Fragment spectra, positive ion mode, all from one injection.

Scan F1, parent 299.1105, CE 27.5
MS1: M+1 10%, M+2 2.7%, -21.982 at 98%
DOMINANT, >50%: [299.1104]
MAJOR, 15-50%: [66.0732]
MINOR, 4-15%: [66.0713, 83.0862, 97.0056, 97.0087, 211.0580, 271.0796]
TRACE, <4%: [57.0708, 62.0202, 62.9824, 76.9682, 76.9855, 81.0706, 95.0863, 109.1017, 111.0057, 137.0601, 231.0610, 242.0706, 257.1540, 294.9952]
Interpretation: The ion is C12H20NaO7+. Observed at 884 s.

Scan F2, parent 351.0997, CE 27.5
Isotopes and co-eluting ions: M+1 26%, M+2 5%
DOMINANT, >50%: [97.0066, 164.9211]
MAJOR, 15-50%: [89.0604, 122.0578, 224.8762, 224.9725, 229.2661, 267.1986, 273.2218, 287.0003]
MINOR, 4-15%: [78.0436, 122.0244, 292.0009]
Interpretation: The ion is C19H20KO4+. Another ion of the same compound would help confirm this. Much of the strong signal is not assigned to this ion. Observed at 884 s.

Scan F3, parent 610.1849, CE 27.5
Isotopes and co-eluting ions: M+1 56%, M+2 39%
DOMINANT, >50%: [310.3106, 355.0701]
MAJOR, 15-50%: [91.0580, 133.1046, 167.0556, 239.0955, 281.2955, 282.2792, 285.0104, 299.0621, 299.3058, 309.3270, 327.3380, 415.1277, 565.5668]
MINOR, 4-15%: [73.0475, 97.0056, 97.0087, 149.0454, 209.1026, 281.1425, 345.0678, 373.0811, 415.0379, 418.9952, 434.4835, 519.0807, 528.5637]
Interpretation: Likely siloxane background ion. This scan alone may not settle the call. Confidence 0.93. Observed at 885 s.

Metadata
Species: Homo sapiens
Acquired on: Thermo Q Exactive Orbitrap
Extract: ACN phase
Material: Adipocyte spheroids
Strain: TERT-hWA
Treatment: adipogenic differentiation cocktail
Time: day 0
Method: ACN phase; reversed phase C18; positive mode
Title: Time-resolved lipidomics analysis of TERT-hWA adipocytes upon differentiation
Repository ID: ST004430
